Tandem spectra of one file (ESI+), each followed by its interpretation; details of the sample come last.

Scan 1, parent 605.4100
{"mz": [160.1789, 315.0266, 562.3589, 563.3654, 605.4128], "intensity": [1, 1, 1, 5, 100], "ann": ["", "", "", "C36H52O3P+ loss of C3H6", "precursor"]}
Result: Tentative composition C39H58O3P+. Confidence 0.52. RT 1113 s.
Candidates for C39H57O3P [M+H]+, with the chance of each: tris[4-methoxy-3,5-di(propan-2-yl)phenyl]phosphane, COc1c(C(C)C)cc(P(c2cc(C(C)C)c(OC)c(C(C)C)c2)c2cc(C(C)C)c(OC)c(C(C)C)c2)cc1C(C)C: 0.26; other: 0.74

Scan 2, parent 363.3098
{"mz": [57.0696, 71.0852, 85.1008, 89.0593, 107.0692, 133.0857, 212.9731, 249.1256, 264.1508, 330.0414], "intensity": [14, 18, 18, 100, 9, 33, 37, 10, 17, 9], "ann": ["C4H9+", "C5H11+", "C6H13+", "", "C4H11O3+", "", "", "", "", ""]}
Result: [M+H]+ of C20H42O5; probably 3,6,9,12-Tetraoxatetracosan-1-ol, CCCCCCCCCCCCOCCOCCOCCOCCO or a near isomer. Likely class: Organooxygen compounds. Confidence 0.73. RT 1193 s.
Candidates for C20H42O5 [M+H]+, with the chance of each: 3,6,9,12-Tetraoxatetracosan-1-ol, CCCCCCCCCCCCOCCOCCOCCOCCO: 0.12; other: 0.88

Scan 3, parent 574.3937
{"mz": [59.0489, 71.0852, 85.1008, 87.0437, 117.0544, 121.0645, 147.0801, 165.0908, 247.2054, 291.2313], "intensity": [9, 9, 7, 6, 100, 10, 7, 6, 28, 13], "ann": ["C3H7O+", "C5H11+", "C6H13+", "C4H7O2+", "C5H9O3+", "C8H9O+", "C10H11O+", "C10H13O2+", "C17H27O+", "C19H31O2+"]}
Result: Tentatively CCCCCCCCCc1ccc(OCCOCCOCCOCCOCCOCCOCC(=O)OC)cc1 or a related isomer (C30H52O9, [M+NH4]+). Likely class: Phenol ethers. Confidence 0.53. RT 1212 s.
Candidates for C30H52O9 [M+NH4]+, with the chance of each: CCCCCCCCCc1ccc(OCCOCCOCCOCCOCCOCCOCC(=O)OC)cc1: 0.41; CCCCCCCCCc1ccc(OCCOCCOCCOCCOCCOCCOCCC(=O)O)cc1: 0.19; other: 0.40

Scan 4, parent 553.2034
{"mz": [145.0644, 149.0226, 163.0383, 236.1608, 249.1128, 254.1695, 437.1196, 528.3514, 530.0065, 553.2008], "intensity": [4, 6, 7, 4, 10, 4, 50, 4, 4, 100], "ann": ["C10H9O+", "C8H5O3+", "C9H7O3+", "", "", "", "C22H22NaO8+", "", "", "precursor"]}
Result: Tentative composition C28H34NaO10+. Confidence 0.70. RT 1122 s.

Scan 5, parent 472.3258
{"mz": [75.9607, 112.0400, 117.0544, 121.0643, 165.0901, 233.1897, 277.2161, 297.3245, 339.9841, 427.9260], "intensity": [8, 8, 100, 20, 11, 19, 14, 9, 9, 8], "ann": ["", "", "C5H9O3+", "C8H9O+", "C10H13O2+", "C16H25O+", "C18H29O2+", "", "", ""]}
Result: Ion C25H46NO7+, likely [M+NH4]+ of C25H42O7; structure open. Confidence 0.88. RT 1188 s.
Candidates for C25H42O7 [M+NH4]+, with the chance of each: CCCCCCCCc1ccc(OCCOCCOCCOCCOCC(=O)OC)cc1: 0.13; other: 0.87

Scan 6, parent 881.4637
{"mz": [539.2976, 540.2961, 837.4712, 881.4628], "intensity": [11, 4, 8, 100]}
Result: Ion C47H70NaO14+, likely [M+Na]+ of C47H70O14; structure open. RT 1178 s.

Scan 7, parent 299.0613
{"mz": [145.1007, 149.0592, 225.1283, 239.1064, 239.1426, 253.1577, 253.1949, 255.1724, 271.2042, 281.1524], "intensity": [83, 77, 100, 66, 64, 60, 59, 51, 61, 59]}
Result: Unknown. RT 1152 s.

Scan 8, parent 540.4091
{"mz": [59.0492, 71.0855, 85.1010, 87.0443, 89.0594, 117.0542, 133.0854, 159.0349, 161.0809, 498.0351], "intensity": [8, 6, 6, 4, 21, 100, 23, 3, 5, 2], "ann": ["C3H7O+", "C5H11+", "C6H13+", "C4H7O2+", "C4H9O2+", "C5H9O3+", "C6H13O3+", "", "C7H13O4+", ""]}
Result: [M+NH4]+ of C27H54O9; probably CCCCCCCCCCCCOCCOCCOCCOCCOCCOCCOCC(=O)OC or a near isomer. Likely class: Carboxylic acids and derivatives. Confidence 0.74. RT 1203 s.
Candidates for C27H54O9 [M+NH4]+, with the chance of each: CCCCCCCCCCCCOCCOCCOCCOCCOCCOCCOCC(=O)OC: 0.74; other: 0.26

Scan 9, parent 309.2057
{"mz": [85.0281, 115.0387, 133.1010, 165.0545, 175.1116, 179.1065, 193.1221, 203.1065, 221.1171, 253.1432], "intensity": [19, 44, 7, 18, 17, 6, 18, 8, 100, 28], "ann": ["C4H5O2+", "C5H7O3+", "C10H13+", "C9H9O3+", "C12H15O+", "C11H15O2+", "C12H17O2+", "", "C13H17O3+ loss of C5H12O", "C14H21O4+ loss of C4H8"]}
Result: Ion C18H29O4+, likely [M+H]+ of C18H28O4; structure open. Confidence 0.83. RT 1110 s.

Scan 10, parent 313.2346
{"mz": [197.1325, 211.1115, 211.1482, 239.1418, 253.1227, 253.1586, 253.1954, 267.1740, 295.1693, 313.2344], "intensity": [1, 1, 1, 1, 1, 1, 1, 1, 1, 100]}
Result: Ion formula C16H34NaO4+; adduct and structure open. Another ion of the same compound would help confirm this. RT 1100 s.

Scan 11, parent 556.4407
{"mz": [59.0488, 87.0438, 89.0593, 107.0701, 115.1114, 117.0544, 117.0906, 133.0856, 173.1535, 177.1122], "intensity": [30, 6, 100, 7, 7, 7, 9, 73, 7, 12], "ann": ["C3H7O+", "C4H7O2+", "C4H9O2+", "C4H11O3+", "C7H15O+", "C5H9O3+", "C6H13O2+", "C6H13O3+", "C10H21O2+", "C8H17O4+"]}
Result: Tentatively Octaethylene glycol monododecyl ether, CCCCCCCCCCCCOCCOCCOCCOCCOCCOCCOCCOCCO or a related isomer (C28H58O9, [M+NH4]+). Likely class: Organooxygen compounds. Confidence 0.65. RT 1149 s.
Candidates for C28H58O9 [M+NH4]+, with the chance of each: Octaethylene glycol monododecyl ether, CCCCCCCCCCCCOCCOCCOCCOCCOCCOCCOCCOCCO: 0.65; CCCCCCCCCCCOCC(C)OCCOCCOCCOCCOCCOCCOCCO: 0.03; CCCCCCCCCCOCC(C)OCC(C)OCCOCCOCCOCCOCCOCCO: 0.03; other: 0.29

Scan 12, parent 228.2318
{"mz": [86.9147, 88.0754, 95.0852, 96.0249, 102.0912, 116.1069, 200.1517, 228.2318], "intensity": [1, 5, 1, 1, 4, 1, 1, 100], "ann": ["", "C4H10NO+", "C7H11+", "", "C5H12NO+", "C6H14NO+", "", "precursor"]}
Result: [M+H]+ of C14H29NO; probably Tetradecanamide, CCCCCCCCCCCCCC(N)=O or a near isomer. Likely class: Fatty Acyls. Confidence 0.73. RT 1158 s.
Candidates for C14H29NO [M+H]+, with the chance of each: Tetradecanamide, CCCCCCCCCCCCCC(N)=O: 0.73; N-methyltridecanamide, CCCCCCCCCCCCC(=O)NC: 0.04; other: 0.23

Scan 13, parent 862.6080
{"mz": [54.0267, 59.0489, 103.0748, 115.0753, 117.0906, 131.0700, 202.8245, 265.8372, 544.0016, 653.6827], "intensity": [2, 9, 14, 5, 10, 100, 2, 3, 2, 2], "ann": ["", "C3H7O+", "C5H11O2+", "C6H11O2+", "C6H13O2+", "C6H11O3+", "", "", "", ""]}
Result: Tentative composition C42H88NO16+. Confidence 0.57. RT 1123 s.
Candidates for C42H84O16 [M+NH4]+, with the chance of each: CC(O)COC(C)COC(C)COC(C)COC(C)COC(C)COC(C)COC(C)COC(C)COC(C)COC(C)COC(C)COC(C)COC(C)C(=O)O (in silico): 0.08; CC(O)COC(C)COC(C)COC(C)COC(C)COC(C)COC(C)COC(C)COC(C)COC(C)COC(C)COC(C)COC(C)COCCC(=O)O: 0.05; other: 0.87

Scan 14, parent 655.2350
{"mz": [149.0236, 207.0647, 217.0853, 305.0628, 373.1627, 393.2090, 403.1362, 539.1566, 569.1582, 655.2323], "intensity": [15, 6, 8, 100, 7, 9, 94, 9, 6, 57], "ann": ["C8H5O3+", "C11H11O4+", "C13H13O3+", "C13H14NaO7+", "C21H25O6+", "", "C19H24NaO8+", "", "", "precursor"]}
Result: Tentative composition C32H40NaO13+. Confidence 0.69. RT 1098 s.

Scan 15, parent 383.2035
{"mz": [207.0625, 211.0578, 225.0728, 267.1203, 268.1222, 281.1358, 282.1393, 327.1414, 328.1445, 383.2041], "intensity": [4, 2, 2, 17, 2, 14, 2, 33, 5, 100], "ann": ["C9H12NaO4+", "C8H12NaO5+", "C9H14NaO5+", "C12H20NaO5+", "", "C13H22NaO5+", "", "C14H24NaO7+ loss of C4H8", "", "precursor"]}
Result: Likely Tributyl citrate, CCCCOC(=O)CC(O)(CC(=O)OCCCC)C(=O)OCCCC (C18H32O7, [M+Na]+). Likely class: Carboxylic acids and derivatives. Confidence 0.86. RT 1154 s.
Candidates for C18H32O7 [M+Na]+, with the chance of each: Tributyl citrate, CCCCOC(=O)CC(O)(CC(=O)OCCCC)C(=O)OCCCC: 0.86; tris(2-methylpropyl) 2-hydroxypropane-1,2,3-tricarboxylate, CC(C)COC(=O)CC(O)(CC(=O)OCC(C)C)C(=O)OCC(C)C: 0.06; other: 0.08

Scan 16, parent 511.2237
{"mz": [83.0489, 91.0540, 119.0854, 120.0887, 175.0155, 215.0468, 275.0678, 315.0991, 333.1252, 393.1462], "intensity": [12, 13, 100, 14, 9, 33, 7, 7, 8, 14], "ann": ["C5H7O+", "C7H7+", "C9H11+", "", "C6H8O4P+", "C9H12O4P+", "C11H16O6P+", "C14H20O6P+", "C18H22O4P+", "C20H26O6P+"]}
Result: Tentative composition C29H36O6P+. Confidence 0.78. RT 1101 s.
Candidates for C29H35O6P [M+H]+, with the chance of each: CC(C)(c1ccccc1)c1ccc(OP2(=O)OCC(CO)(CO)CO2)c(C(C)(C)c2ccccc2)c1 (in silico): 0.10; other: 0.90

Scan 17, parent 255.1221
{"mz": [59.0489, 93.0695, 117.0543, 121.0646, 133.0648, 135.0795, 171.1160, 185.1318, 195.1166, 199.1476], "intensity": [20, 9, 100, 34, 22, 12, 12, 11, 10, 11], "ann": ["C3H7O+", "C7H9+", "C5H9O3+", "C8H9O+", "C9H9O+", "C9H11O+", "", "", "", ""]}
Result: Ion formula C13H19O5+; adduct and structure open. A better scan would help confirm this. Confidence 0.96. RT 1195 s.

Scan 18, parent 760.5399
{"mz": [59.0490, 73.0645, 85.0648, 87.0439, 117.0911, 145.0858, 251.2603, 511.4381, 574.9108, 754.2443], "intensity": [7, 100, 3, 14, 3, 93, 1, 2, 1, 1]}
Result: By mass alone: 145.0858 C7H13O3+, 87.0439 C4H7O2+, 73.0645 C4H9O+, 59.0490 C3H7O+. RT 1137 s.

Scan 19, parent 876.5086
{"mz": [87.0438, 139.0749, 145.1011, 149.0958, 161.0959, 167.1062, 177.0917, 195.1014, 213.1116, 257.1538], "intensity": [81, 35, 27, 41, 46, 30, 39, 100, 86, 35], "ann": ["C4H7O2+", "C8H11O2+", "C11H13+", "C10H13O+", "C11H13O+", "C10H15O2+", "", "C11H15O3+", "C11H17O4+", "C17H21O2+"]}
Result: [M+NH4]+ of C47H70O14; probably pectenotoxin 2, CC1=CC(C)CC2(C)CCC(O2)C23CCC(C)(CC(O2)C2OC(C)(CC2=O)C(O)C2CCC4(CCCC(O4)C(C)C(=O)OC4CC(C5(O)OCCC(C)C5O)OC4C=C1)O2)O3 or a near isomer. Confidence 0.89. RT 1123 s.
Candidates for C47H70O14 [M+NH4]+, with the chance of each: pectenotoxin 2, CC1=CC(C)CC2(C)CCC(O2)C23CCC(C)(CC(O2)C2OC(C)(CC2=O)C(O)C2CCC4(CCCC(O4)C(C)C(=O)OC4CC(C5(O)OCCC(C)C5O)OC4C=C1)O2)O3: 0.34; CC1=CC(C)CC2(C)CCC(O2)C23CCC(C)(CC(O2)C2OC(C)(CC2=O)C2OC4(CCCC(O4)C(C)C(=O)OC4CC(C5(O)OCCC(C)C5O)OC4C=C1)CCC2O)O3: 0.06; other: 0.60

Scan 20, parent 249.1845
{"mz": [57.0697, 137.0597, 175.1117, 193.1222, 194.1255, 249.1848], "intensity": [3, 7, 1, 95, 5, 100], "ann": ["", "C8H9O2+", "", "C12H17O2+ from *c1cc(C(C)=O)cc(C(C)(C)C)c1O", "", "precursor"]}
Result: Likely 3',5'-Bis(tert-butyl)-4'-hydroxyacetophenone, CC(=O)c1cc(C(C)(C)C)c(O)c(C(C)(C)C)c1 (C16H24O2, [M+H]+). Confidence 0.75. RT 1112 s.
Candidates for C16H24O2 [M+H]+, with the chance of each: 3',5'-Bis(tert-butyl)-4'-hydroxyacetophenone, CC(=O)c1cc(C(C)(C)C)c(O)c(C(C)(C)C)c1: 0.75; 1-(3,5-ditert-butyl-2-hydroxyphenyl)ethanone, CC(=O)c1cc(C(C)(C)C)cc(C(C)(C)C)c1O: 0.03; 7-tert-butyl-2,2,8-trimethyl-3,4-dihydrochromen-6-ol, Cc1c2c(cc(O)c1C(C)(C)C)CCC(C)(C)O2: 0.03; other: 0.19

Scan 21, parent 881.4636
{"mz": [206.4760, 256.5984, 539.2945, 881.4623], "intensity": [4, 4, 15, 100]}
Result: Ion formula C47H70NaO14+; adduct and structure open. A better scan would help confirm this. RT 1124 s.

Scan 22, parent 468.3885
{"mz": [57.0697, 71.0854, 85.1009, 89.0594, 107.0700, 117.0544, 133.0857, 177.1119, 239.1485, 283.1752], "intensity": [5, 7, 10, 100, 7, 36, 77, 11, 4, 9], "ann": ["C4H9+", "C5H11+", "C6H13+", "", "C4H11O3+", "C5H9O3+", "", "", "", "C12H27O7+"]}
Result: Ion C24H54NO7+, likely [M+NH4]+ of C24H50O7; structure open. Likely class: Organooxygen compounds. Confidence 0.81. RT 1148 s.
Candidates for C24H50O7 [M+NH4]+, with the chance of each: Hexaethylene glycol monododecyl ether, CCCCCCCCCCCCOCCOCCOCCOCCOCCOCCO: 0.38; CCCCCCCCCCC(C)OCCOCCOCCOCCOCCOCCO (in silico): 0.05; other: 0.57

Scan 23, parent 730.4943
{"mz": [60.3659, 73.0645, 87.0437, 145.0856], "intensity": [4, 100, 18, 87], "ann": ["", "C4H9O+", "C4H7O2+", "C7H13O3+"]}
Result: Tentative composition C35H72NO14+. Confidence 0.50. RT 1176 s.

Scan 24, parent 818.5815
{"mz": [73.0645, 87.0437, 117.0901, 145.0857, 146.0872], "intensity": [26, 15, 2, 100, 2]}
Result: By mass alone: 145.0857 C7H13O3+, 87.0437 C4H7O2+, 73.0645 C4H9O+. RT 1167 s.

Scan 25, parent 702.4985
{"mz": [59.0488, 73.0645, 85.0645, 87.0437, 117.0906, 145.0857, 149.0227], "intensity": [6, 100, 3, 14, 3, 87, 2], "ann": ["C3H7O+", "C4H9O+", "", "C4H7O2+", "", "C7H13O3+", ""]}
Result: Tentative composition C34H72NO13+. Confidence 0.68. RT 1112 s.

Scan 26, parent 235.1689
{"mz": [57.0697, 133.1013, 149.0232, 161.0962, 179.1065, 207.1165, 220.1245, 235.1689], "intensity": [2, 1, 5, 1, 22, 1, 1, 100], "ann": ["C4H9+ from *C(C)(C)C", "", "", "", "C11H15O2+ from *c1cc(C=O)cc(C(C)(C)C)c1O", "", "", "precursor"]}
Result: Likely 3,5-Ditert-butyl-4-hydroxybenzaldehyde, CC(C)(C)c1cc(C=O)cc(C(C)(C)C)c1O (C15H22O2, [M+H]+). Confidence 0.73. RT 1135 s.
Candidates for C15H22O2 [M+H]+, with the chance of each: 3,5-Ditert-butyl-4-hydroxybenzaldehyde, CC(C)(C)c1cc(C=O)cc(C(C)(C)C)c1O: 0.73; 3,5-Di-tert-butylsalicylaldehyde, CC(C)(C)c1cc(C=O)c(O)c(C(C)(C)C)c1: 0.19; other: 0.08

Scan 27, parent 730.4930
{"mz": [70.0904, 73.0645, 87.0438, 105.0703, 145.0857, 149.1814, 294.9378, 346.9536, 525.0518, 647.5547], "intensity": [3, 100, 21, 3, 82, 3, 3, 3, 3, 3], "ann": ["", "C4H9O+", "C4H7O2+", "", "C7H13O3+", "", "", "", "", ""]}
Result: Tentative composition C35H72NO14+. Confidence 0.50. RT 1175 s.

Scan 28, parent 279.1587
{"mz": [57.0699, 149.0232, 149.0958, 193.0495, 204.0443, 221.0446, 223.1322, 237.1272, 248.1189, 251.1437], "intensity": [4, 100, 10, 7, 4, 4, 15, 4, 9, 4], "ann": ["C4H9+", "C8H5O3+", "C10H13O+", "C10H9O4+ loss of C6H14", "", "", "C13H19O3+ loss of C3H4O", "", "", ""]}
Result: Ion C16H23O4+, likely [M+H]+ of C16H22O4; structure open. Likely class: Benzene and substituted derivatives. Confidence 0.90. RT 1151 s.
Candidates for C16H22O4 [M+H]+, with the chance of each: Octyl hydrogen phthalate, CCCCCCCCOC(=O)c1ccccc1C(=O)O: 0.10; Dibutyl phthalate, CCCCOC(=O)c1ccccc1C(=O)OCCCC: 0.09; Diisobutyl phthalate, CC(C)COC(=O)c1ccccc1C(=O)OCC(C)C: 0.08; other: 0.73

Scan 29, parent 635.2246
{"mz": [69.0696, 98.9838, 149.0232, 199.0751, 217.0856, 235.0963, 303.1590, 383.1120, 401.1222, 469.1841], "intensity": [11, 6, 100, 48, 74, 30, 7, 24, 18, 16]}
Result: By mass alone: 69.0696 C5H9+. Formula candidates: C31H40O12P+ 0.18. RT 1090 s.

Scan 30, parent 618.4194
{"mz": [59.0489, 71.0852, 85.1007, 87.0434, 117.0544, 121.0645, 147.0805, 247.2056, 291.2311, 377.1222], "intensity": [9, 9, 8, 6, 100, 9, 8, 27, 13, 7], "ann": ["C3H7O+", "C5H11+", "C6H13+", "C4H7O2+", "C5H9O3+", "C8H9O+", "C10H11O+", "C17H27O+", "C19H31O2+", ""]}
Result: Tentatively CCCCCCCCCc1ccc(OCCOCCOCCOCCOCCOCCOCCOCC(=O)OC)cc1 or a related isomer (C32H56O10, [M+NH4]+). Likely class: Phenol ethers. Confidence 0.53. RT 1209 s.
Candidates for C32H56O10 [M+NH4]+, with the chance of each: CCCCCCCCCc1ccc(OCCOCCOCCOCCOCCOCCOCCOCC(=O)OC)cc1: 0.35; CCCCCCCCCc1ccc(OCCOCCOCCOCCOCCOCCOCCOCCC(=O)O)cc1: 0.07; other: 0.58

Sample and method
Source given for the study: environmental samples
Instrument: Q Exactive
Preparation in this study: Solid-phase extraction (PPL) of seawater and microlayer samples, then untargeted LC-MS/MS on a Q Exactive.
Setting: seaspray mesocosm
Extract: solid-phase extraction (PPL)
Material: dissolved organic matter
Dataset: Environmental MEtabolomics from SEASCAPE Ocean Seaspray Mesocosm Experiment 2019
